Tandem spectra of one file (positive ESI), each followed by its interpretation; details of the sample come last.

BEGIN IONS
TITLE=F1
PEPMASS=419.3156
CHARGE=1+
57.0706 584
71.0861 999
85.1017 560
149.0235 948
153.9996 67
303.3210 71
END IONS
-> Peaks explained: 149.0235 C8H5O3+, 71.0861 C5H11+. C26H43O4+; most likely C26H42O4 as [M+H]+. No structure assigned. Likely class: Benzene and substituted derivatives. Confidence 0.98. Retention 3.8 min.
Chance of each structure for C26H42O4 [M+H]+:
0.30 Diisononyl phthalate, CC(C)CCCCCCOC(=O)c1ccccc1C(=O)OCCCCCCC(C)C
0.05 Bis(3,5,5-trimethylhexyl) phthalate, CC(CCOC(=O)c1ccccc1C(=O)OCCC(C)CC(C)(C)C)CC(C)(C)C
0.03 bis(2,4-dimethylheptyl) benzene-1,2-dicarboxylate, CCCC(C)CC(C)COC(=O)c1ccccc1C(=O)OCC(C)CC(C)CCC
0.62 other

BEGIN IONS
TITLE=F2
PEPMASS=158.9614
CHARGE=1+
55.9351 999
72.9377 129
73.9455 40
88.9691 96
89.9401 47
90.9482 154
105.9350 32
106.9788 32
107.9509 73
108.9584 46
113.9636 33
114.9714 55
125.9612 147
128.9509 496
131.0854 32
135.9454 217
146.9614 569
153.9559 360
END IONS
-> Reads as inorganic or metal-containing ion. Confidence 0.80. Retention 4.0 min.

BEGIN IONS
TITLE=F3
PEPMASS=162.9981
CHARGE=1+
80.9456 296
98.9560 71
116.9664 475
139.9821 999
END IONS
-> Reads as inorganic or metal-containing ion. Confidence 0.80. Retention 4.1 min.

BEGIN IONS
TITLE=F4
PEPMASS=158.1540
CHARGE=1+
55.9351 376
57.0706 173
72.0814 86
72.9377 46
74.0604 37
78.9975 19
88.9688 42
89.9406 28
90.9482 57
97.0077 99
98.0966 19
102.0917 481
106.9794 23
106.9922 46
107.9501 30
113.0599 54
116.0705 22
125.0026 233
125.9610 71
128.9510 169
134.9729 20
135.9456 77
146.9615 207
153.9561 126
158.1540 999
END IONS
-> Precursor loses C4H8 to 102.0917. Assigned ions: 102.0917 C5H12NO+, 74.0604 C3H8NO+, 72.0814 C4H10N+, 57.0706 C4H9+. C9H20NO+; most likely C9H19NO as [M+H]+. No structure assigned. Retention 4.1 min.

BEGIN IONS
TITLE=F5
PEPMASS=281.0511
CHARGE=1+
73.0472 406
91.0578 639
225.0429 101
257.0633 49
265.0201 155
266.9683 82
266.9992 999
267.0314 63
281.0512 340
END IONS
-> Reads as siloxane background ion. Confidence 0.95. Retention 4.1 min.

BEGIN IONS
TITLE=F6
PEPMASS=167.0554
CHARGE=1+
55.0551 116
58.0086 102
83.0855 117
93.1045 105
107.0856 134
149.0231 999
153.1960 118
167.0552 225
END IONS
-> No confident match or formula. Retention 4.1 min.

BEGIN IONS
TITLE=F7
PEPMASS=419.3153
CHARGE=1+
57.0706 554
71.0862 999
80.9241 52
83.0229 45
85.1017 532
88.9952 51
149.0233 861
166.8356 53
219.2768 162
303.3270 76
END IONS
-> C26H43O4+; most likely C26H42O4 as [M+H]+. No structure assigned. Likely class: Benzene and substituted derivatives. Confidence 0.97. Retention 4.2 min.
Chance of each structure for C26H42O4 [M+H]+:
0.30 Diisononyl phthalate, CC(C)CCCCCCOC(=O)c1ccccc1C(=O)OCCCCCCC(C)C
0.05 Bis(3,5,5-trimethylhexyl) phthalate, CC(CCOC(=O)c1ccccc1C(=O)OCCC(C)CC(C)(C)C)CC(C)(C)C
0.03 bis(2,4-dimethylheptyl) benzene-1,2-dicarboxylate, CCCC(C)CC(C)COC(=O)c1ccccc1C(=O)OCC(C)CC(C)CCC
0.62 other

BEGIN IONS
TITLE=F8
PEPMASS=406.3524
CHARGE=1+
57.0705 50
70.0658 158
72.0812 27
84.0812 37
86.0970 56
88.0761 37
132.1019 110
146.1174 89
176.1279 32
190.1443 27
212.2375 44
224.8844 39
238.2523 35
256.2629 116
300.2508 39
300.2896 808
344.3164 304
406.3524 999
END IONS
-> Peaks explained: 344.3164 C20H42NO3+, 300.2896 C18H38NO2+. [M+H]+ of C22H47NO5; a weak lead is CCCCCCCCCCCCN(CCOCCO)CCOCCOCCO or something close to it. Likely class: Organonitrogen compounds. Confidence 0.69. Retention 4.3 min.
Chance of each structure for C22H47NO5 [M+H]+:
0.69 CCCCCCCCCCCCN(CCOCCO)CCOCCOCCO
0.03 CCCCCCCCCCCCN(CCO)CCOCCOCCOCCO
0.28 other

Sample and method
The study covers: Botrytis cinerea, Bacillus subtilis
Acquired on: Q Exactive HF
This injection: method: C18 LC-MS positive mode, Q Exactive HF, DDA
Study: Botrytis-Bacillus - Interaction
